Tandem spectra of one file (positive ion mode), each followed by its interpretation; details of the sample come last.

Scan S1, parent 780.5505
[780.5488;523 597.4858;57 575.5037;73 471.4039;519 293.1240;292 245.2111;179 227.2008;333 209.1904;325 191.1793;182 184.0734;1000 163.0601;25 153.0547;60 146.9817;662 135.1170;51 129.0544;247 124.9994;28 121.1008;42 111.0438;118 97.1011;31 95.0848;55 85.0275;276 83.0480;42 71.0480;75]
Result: Tentative composition C42H80NNaO8P+. This spectrum alone may not be enough to confirm it. Estimated probability 0.68. Retention 17.3 min.
Annotated peaks: 71.0480 C4H7O+ | 83.0480 C5H7O+ | 85.0275 C4H5O2+ | 95.0848 C7H11+ | 111.0438 C6H7O2+ | 121.1008 C9H13+ | 129.0544 C6H9O3+ | 135.1170 C10H15+ | 146.9817 C2H5NaO4P+ | 153.0547 C8H9O3+ | 191.1793 C14H23+ | 293.1240 C15H19NO5+• | 471.4039 C31H53NO2+• | 597.4858 C39H65O4+ | 780.5488 C42H80NNaO8P+ precursor

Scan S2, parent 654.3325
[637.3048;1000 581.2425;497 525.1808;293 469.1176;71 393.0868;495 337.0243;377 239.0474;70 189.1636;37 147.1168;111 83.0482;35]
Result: Tentative composition C33H54NO8P2+. Retention 15.7 min.

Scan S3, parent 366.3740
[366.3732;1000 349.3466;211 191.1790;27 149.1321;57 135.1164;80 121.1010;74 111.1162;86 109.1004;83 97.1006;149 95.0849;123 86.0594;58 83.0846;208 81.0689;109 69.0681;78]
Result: Ion formula C24H48NO+; adduct and structure open. Estimated probability 1.00. Retention 19.0 min.
Annotated peaks: 81.0689 C6H9+ | 83.0846 C6H11+ | 86.0594 C4H8NO+ | 95.0849 C7H11+ | 97.1006 C7H13+ | 109.1004 C8H13+ | 111.1162 C8H15+ | 121.1010 C9H13+ | 135.1164 C10H15+ | 149.1321 C11H17+ | 191.1790 C14H23+ | 366.3732 C24H48NO+ precursor

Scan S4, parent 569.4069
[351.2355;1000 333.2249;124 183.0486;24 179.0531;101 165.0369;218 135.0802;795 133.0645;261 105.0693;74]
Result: Tentative composition C33H61O3S2+. Estimated probability 0.65. Retention 18.8 min.
Structure candidates for C33H60O3S2 [M+H]+, most likely first: Cc1cc(CSCCCCCCCCCCCCO)cc(CSCCCCCCCCCCCCO)c1O (in silico), p=14% | something else, p=86%
Annotated peaks: 105.0693 C8H9+ | 133.0645 C9H9O+ | 135.0802 C9H11O+ | 165.0369 C9H9OS+ | 351.2355 C18H39O2S2+

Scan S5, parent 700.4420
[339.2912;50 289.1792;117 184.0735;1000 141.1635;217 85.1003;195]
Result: Low-mass fragments fit 141.1635 C10H21+, 85.1003 C6H13+. Retention 19.2 min.

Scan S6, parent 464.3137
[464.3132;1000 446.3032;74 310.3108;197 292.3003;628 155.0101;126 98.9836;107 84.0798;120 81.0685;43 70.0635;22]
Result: Ion formula C23H47NO6P+; adduct and structure open. A better scan would help confirm this. Retention 12.3 min.

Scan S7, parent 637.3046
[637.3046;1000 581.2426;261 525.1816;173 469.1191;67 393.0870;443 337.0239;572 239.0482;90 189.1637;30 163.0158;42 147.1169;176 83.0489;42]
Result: Tentative composition C33H51O8P2+. Another ion of the same compound would help confirm this. Retention 15.7 min.

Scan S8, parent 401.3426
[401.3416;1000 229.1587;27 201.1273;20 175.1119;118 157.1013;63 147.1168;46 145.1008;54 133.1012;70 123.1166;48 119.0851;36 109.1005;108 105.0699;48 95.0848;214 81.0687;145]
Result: Tentatively 7-Oxocholesterol, CC(C)CCCC(C)C1CCC2C3C(=O)C=C4CC(O)CCC4(C)C3CCC12C (C27H44O2, [M+H]+). Class: Steroids and steroid derivatives. Estimated probability 0.59. Retention 16.9 min.
Structure candidates for C27H44O2 [M+H]+, most likely first: 7-Oxocholesterol, CC(C)CCCC(C)C1CCC2C3C(=O)C=C4CC(O)CCC4(C)C3CCC12C, p=59% | something else, p=41%
Annotated peaks: 81.0687 C6H9+ | 95.0848 C7H11+ | 105.0699 C8H9+ | 109.1005 C8H13+ | 119.0851 C9H11+ | 123.1166 C9H15+ | 133.1012 C10H13+ | 145.1008 C11H13+ | 147.1168 C11H15+ | 401.3416 C27H45O2+ precursor

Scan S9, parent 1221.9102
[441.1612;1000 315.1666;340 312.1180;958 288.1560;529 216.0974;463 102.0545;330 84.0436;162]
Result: Low-mass fragments fit 102.0545 C4H8NO2+, 84.0436 C4H6NO+. Retention 10.3 min.

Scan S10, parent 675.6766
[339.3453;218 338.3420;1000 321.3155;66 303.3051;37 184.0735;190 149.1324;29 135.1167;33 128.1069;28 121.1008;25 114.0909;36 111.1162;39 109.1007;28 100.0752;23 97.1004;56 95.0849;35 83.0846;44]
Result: Ion formula C44H87N2O2+; adduct and structure open. A better scan would help confirm this. Retention 17.7 min.

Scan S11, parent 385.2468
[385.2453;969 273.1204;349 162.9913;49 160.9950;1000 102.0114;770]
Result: Ion C19H37N4S2+, likely [M+H]+ of C19H36N4S2; structure open. A better scan would help confirm this. Estimated probability 0.78. Retention 18.1 min.
Structure candidates for C19H36N4S2 [M+H]+, most likely first: 4,6-bis(octylsulfanyl)-1,3,5-triazin-2-amine, CCCCCCCCSc1nc(N)nc(SCCCCCCCC)n1, p=20% | 6-(dioctylamino)-1H-1,3,5-triazine-2,4-dithione, CCCCCCCCN(CCCCCCCC)c1nc(=S)[nH]c(=S)[nH]1, p=11% | something else, p=69%

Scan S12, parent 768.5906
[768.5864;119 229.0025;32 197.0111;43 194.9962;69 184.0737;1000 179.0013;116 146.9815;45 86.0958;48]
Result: Ion C44H83NO7P+, likely [M+H]+ of C44H82NO7P; structure open. A better scan would help confirm this. Estimated probability 0.74. Retention 19.1 min.
Annotated peaks: 86.0958 C5H12N+ | 768.5864 C44H83NO7P+ precursor

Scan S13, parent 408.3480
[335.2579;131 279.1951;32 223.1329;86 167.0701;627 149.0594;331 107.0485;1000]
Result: [M+NH4]+ of C25H42O3; probably Octyl-3,5-di-tert-butyl-4-hydroxyhydrocinnamate, CCCCCCCCOC(=O)CCc1cc(C(C)(C)C)c(O)c(C(C)(C)C)c1 or a near isomer. Estimated probability 0.78. Retention 17.4 min.
Structure candidates for C25H42O3 [M+NH4]+, most likely first: Octyl-3,5-di-tert-butyl-4-hydroxyhydrocinnamate, CCCCCCCCOC(=O)CCc1cc(C(C)(C)C)c(O)c(C(C)(C)C)c1, p=40% | 2-ethylhexyl 3-(3,5-ditert-butyl-4-hydroxyphenyl)propanoate, CCCCC(CC)COC(=O)CCc1cc(C(C)(C)C)c(O)c(C(C)(C)C)c1, p=9% | CC(C)CCCCCOC(=O)CCc1cc(C(C)(C)C)c(O)c(C(C)(C)C)c1, p=3% | something else, p=48%
Annotated peaks: 107.0485 C7H7O+ | 149.0594 C9H9O2+ | 167.0701 C9H11O3+

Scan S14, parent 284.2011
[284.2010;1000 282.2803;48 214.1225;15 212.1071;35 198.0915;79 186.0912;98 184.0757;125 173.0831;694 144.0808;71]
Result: Tentatively 3-methyl-2-[(E)-non-2-enyl]-1H-quinolin-4-one, CCCCCCC=CCc1[nH]c2ccccc2c(=O)c1C (C19H25NO, [M+H]+). Class: Quinolines and derivatives. Estimated probability 0.60. Retention 11.0 min.
Structure candidates for C19H25NO [M+H]+, most likely first: 3-methyl-2-[(E)-non-2-enyl]-1H-quinolin-4-one, CCCCCCC=CCc1[nH]c2ccccc2c(=O)c1C, p=60% | 2-methyl-3-[(Z)-non-2-enyl]-1H-quinolin-4-one, CCCCCCC=CCc1c(C)[nH]c2ccccc2c1=O, p=6% | something else, p=34%
Annotated peaks: 144.0808 C10H10N+ | 173.0831 C11H11NO+• | 186.0912 C12H12NO+ loss of C7H14 | 284.2010 C19H26NO+ precursor

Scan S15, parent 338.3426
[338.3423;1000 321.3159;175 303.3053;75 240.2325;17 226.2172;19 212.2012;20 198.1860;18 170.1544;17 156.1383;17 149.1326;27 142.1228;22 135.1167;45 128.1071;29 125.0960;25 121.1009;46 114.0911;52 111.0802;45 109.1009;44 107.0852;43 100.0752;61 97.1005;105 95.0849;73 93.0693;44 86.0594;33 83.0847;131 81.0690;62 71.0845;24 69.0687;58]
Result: Low-mass fragments fit 121.1009 C9H13+, 114.0911 C6H12NO+, 111.0802 C7H11O+, 109.1009 C8H13+, 107.0852 C8H11+, 100.0752 C5H10NO+, 97.1005 C7H13+, 95.0849 C7H11+, 93.0693 C7H9+, 86.0594 C4H8NO+, 83.0847 C6H11+, 81.0690 C6H9+. Retention 17.7 min.

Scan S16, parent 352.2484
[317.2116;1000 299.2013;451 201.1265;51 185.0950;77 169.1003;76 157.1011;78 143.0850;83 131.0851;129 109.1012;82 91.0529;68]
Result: Low-mass fragments fit 143.0850 C11H11+, 131.0851 C10H11+, 109.1012 C8H13+. Retention 9.3 min.

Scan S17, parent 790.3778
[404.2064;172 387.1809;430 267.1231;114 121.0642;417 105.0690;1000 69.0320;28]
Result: Low-mass fragments fit 121.0642 C8H9O+, 105.0690 C8H9+. Retention 9.1 min.

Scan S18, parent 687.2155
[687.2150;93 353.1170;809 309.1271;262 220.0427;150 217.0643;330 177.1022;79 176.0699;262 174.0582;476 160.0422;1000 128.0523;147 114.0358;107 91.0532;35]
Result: Tentatively CC1(C)SC(C(NC(=O)Cc2ccccc2)C(=O)N2C(C(NC(=O)Cc3ccccc3)C(=O)O)SC(C)(C)C2C(=O)O)NC1C(=O)O or a related isomer (C32H38N4O9S2, [M+H]+). Estimated probability 0.55. Retention 7.4 min.
Structure candidates for C32H38N4O9S2 [M+H]+, most likely first: CC1(C)SC(C(NC(=O)Cc2ccccc2)C(=O)N2C(C(NC(=O)Cc3ccccc3)C(=O)O)SC(C)(C)C2C(=O)O)NC1C(=O)O, p=55% | something else, p=45%
Annotated peaks: 114.0358 C5H8NS+ | 128.0523 C6H10NS+ | 160.0422 C6H10NO2S+ | 174.0582 C7H12NO2S+ | 176.0699 C10H10NO2+ | 177.1022 C10H13N2O+ | 217.0643 C16H9O+ | 309.1271 C11H21N2O8+ | 687.2150 C32H39N4O9S2+ precursor

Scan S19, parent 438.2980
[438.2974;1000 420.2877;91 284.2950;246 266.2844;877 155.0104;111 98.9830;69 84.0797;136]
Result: Ion formula C21H45NO6P+; adduct and structure open. A better scan would help confirm this. Retention 12.0 min.

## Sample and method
Organism: Mus musculus
Mass spectrometer: impact II
Preparation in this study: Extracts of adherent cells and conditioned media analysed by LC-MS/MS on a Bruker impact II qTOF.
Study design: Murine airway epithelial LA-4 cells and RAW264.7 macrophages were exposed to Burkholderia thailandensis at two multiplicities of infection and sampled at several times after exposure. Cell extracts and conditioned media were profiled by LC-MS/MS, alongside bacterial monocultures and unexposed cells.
Strain: RAW264.7
Material: cells
Dose: MOI 20
Time: 24 h post exposure
Treatment: exposed to B. thailandensis
Study: Burkholderia thailandensis-exposed Murine Airway Epithelial and Murine Macrophage Cells and Monocultures
